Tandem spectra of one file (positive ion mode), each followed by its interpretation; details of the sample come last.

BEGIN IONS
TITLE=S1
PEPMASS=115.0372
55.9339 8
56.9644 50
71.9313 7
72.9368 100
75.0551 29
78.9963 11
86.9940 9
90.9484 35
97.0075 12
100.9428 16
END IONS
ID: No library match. Formula: undetermined. Elutes at 322 s.

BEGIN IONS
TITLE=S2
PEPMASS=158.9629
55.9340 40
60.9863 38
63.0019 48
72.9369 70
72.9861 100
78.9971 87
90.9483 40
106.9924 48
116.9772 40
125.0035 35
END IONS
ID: Likely inorganic or metal-containing ion. Estimated probability 0.80. Elutes at 327 s.

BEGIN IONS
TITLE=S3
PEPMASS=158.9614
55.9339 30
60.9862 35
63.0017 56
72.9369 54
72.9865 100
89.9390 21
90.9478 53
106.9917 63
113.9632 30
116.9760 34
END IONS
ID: Likely inorganic or metal-containing ion. Estimated probability 0.80. Elutes at 329 s.

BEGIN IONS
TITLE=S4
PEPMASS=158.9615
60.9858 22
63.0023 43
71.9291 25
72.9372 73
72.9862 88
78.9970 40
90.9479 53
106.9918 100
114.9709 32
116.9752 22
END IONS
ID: Likely inorganic or metal-containing ion. Estimated probability 0.80. Elutes at 332 s.

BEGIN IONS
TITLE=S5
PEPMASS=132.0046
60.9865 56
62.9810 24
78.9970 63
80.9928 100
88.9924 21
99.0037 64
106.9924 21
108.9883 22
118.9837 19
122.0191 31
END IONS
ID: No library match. Formula: undetermined. Elutes at 335 s.

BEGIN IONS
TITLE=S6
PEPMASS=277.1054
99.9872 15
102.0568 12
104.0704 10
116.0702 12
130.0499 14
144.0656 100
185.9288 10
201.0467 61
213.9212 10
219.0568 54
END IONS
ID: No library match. Formula: undetermined. Fragments with one fitting formula: 144.0656 C6H10NO3+, 130.0499 C5H8NO3+, 116.0702 C5H10NO2+, 104.0704 C4H10NO2+. Elutes at 350 s.

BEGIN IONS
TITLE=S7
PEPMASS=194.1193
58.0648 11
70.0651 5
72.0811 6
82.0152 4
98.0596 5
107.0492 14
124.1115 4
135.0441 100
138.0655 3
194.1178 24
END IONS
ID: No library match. Formula: undetermined. Fragments with one fitting formula: 72.0811 C4H10N+, 58.0648 C3H8N+. Elutes at 350 s.

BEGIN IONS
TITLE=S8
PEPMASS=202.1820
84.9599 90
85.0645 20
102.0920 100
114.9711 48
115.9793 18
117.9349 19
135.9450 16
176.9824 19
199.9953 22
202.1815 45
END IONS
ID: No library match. Formula: undetermined. Fragments with one fitting formula: 102.0920 C5H12NO+. Elutes at 351 s.

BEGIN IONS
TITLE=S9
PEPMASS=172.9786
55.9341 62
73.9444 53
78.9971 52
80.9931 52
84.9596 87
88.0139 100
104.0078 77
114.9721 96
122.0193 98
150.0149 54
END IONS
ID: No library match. Formula: undetermined. Elutes at 356 s.

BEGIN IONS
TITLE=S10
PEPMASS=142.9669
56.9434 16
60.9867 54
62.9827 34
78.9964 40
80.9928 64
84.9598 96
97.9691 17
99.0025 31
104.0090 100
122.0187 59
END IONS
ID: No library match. Formula: undetermined. Elutes at 356 s.

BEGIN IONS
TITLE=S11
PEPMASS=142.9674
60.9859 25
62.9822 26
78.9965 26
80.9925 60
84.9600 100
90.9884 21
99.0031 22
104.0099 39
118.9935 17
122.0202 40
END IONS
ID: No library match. Formula: undetermined. Elutes at 358 s.

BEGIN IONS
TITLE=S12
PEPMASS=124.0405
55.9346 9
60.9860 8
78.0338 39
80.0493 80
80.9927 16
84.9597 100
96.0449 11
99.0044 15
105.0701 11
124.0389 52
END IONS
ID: C6H6NO2+; most likely C6H5NO2 as [M+H]+. No structure assigned. Elutes at 359 s.

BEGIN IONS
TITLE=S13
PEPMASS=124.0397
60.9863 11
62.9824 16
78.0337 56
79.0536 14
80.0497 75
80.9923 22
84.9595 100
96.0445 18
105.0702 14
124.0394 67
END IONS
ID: C6H6NO2+; most likely C6H5NO2 as [M+H]+. No structure assigned. Elutes at 361 s.

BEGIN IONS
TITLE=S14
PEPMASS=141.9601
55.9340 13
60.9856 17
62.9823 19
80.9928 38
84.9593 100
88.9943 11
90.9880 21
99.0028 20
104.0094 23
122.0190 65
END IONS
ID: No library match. Formula: undetermined. Elutes at 376 s.

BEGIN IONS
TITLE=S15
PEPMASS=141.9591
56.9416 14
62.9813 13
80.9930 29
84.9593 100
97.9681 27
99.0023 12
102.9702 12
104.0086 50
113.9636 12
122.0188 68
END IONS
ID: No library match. Formula: undetermined. Losses from the precursor: CO to 113.9636. Elutes at 378 s.

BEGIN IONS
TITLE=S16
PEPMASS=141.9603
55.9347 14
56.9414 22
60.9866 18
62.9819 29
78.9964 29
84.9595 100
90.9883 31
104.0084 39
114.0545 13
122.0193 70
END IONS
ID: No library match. Formula: undetermined. Elutes at 380 s.

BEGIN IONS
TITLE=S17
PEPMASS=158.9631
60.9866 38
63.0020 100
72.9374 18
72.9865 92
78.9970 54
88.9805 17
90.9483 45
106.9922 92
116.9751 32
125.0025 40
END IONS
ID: Likely inorganic or metal-containing ion. Estimated probability 0.80. Elutes at 385 s.

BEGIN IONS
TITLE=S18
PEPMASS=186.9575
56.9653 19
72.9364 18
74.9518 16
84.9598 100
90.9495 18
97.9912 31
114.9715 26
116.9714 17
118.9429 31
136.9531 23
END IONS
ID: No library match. Formula: undetermined. Elutes at 391 s.

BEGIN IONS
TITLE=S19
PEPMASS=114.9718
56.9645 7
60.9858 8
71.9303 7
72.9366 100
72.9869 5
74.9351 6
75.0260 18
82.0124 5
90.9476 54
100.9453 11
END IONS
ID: Likely inorganic or metal-containing ion. Estimated probability 0.80. Elutes at 392 s.

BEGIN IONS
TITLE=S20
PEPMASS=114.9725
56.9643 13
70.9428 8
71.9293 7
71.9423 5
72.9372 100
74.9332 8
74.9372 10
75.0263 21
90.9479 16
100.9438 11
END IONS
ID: Likely inorganic or metal-containing ion. Estimated probability 0.80. Elutes at 394 s.

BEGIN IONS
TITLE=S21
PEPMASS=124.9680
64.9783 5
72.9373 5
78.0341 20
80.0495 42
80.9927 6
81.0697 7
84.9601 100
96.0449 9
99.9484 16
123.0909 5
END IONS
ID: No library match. Formula: undetermined. Elutes at 394 s.

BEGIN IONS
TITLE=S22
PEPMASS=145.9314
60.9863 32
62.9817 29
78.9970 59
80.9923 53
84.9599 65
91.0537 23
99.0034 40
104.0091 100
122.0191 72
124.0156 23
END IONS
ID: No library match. Formula: undetermined. Elutes at 394 s.

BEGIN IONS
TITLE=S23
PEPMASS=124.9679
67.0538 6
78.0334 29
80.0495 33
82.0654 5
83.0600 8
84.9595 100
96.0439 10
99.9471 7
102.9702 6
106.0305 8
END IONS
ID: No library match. Formula: undetermined. Elutes at 396 s.

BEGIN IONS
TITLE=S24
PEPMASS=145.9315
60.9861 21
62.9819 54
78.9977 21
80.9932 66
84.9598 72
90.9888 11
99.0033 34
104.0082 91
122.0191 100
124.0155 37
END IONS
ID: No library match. Formula: undetermined. Elutes at 397 s.

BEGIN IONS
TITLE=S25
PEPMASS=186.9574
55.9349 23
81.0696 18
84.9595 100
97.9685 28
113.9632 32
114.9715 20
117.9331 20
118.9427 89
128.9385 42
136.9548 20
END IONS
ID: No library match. Formula: undetermined. Elutes at 402 s.

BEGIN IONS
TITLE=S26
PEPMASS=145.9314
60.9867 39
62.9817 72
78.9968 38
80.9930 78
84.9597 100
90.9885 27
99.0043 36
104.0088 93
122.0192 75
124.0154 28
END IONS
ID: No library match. Formula: undetermined. Elutes at 402 s.

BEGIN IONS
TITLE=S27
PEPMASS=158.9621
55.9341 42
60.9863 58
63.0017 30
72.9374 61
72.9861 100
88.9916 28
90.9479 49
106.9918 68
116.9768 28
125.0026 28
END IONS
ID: Likely inorganic or metal-containing ion. Estimated probability 0.80. Elutes at 403 s.

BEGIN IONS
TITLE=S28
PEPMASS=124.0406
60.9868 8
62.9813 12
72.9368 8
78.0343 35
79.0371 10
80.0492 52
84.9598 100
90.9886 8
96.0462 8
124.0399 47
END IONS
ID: C6H6NO2+; most likely C6H5NO2 as [M+H]+. No structure assigned. Elutes at 404 s.

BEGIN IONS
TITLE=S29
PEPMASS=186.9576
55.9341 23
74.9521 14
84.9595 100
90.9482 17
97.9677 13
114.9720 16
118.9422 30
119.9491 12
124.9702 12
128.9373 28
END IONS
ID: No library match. Formula: undetermined. Elutes at 405 s.

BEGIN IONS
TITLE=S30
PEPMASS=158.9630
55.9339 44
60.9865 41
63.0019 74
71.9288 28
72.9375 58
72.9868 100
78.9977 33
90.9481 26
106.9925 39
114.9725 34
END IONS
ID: Likely inorganic or metal-containing ion. Estimated probability 0.80. Elutes at 406 s.

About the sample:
MS platform: maXis
Sample: run type: blank
Dataset: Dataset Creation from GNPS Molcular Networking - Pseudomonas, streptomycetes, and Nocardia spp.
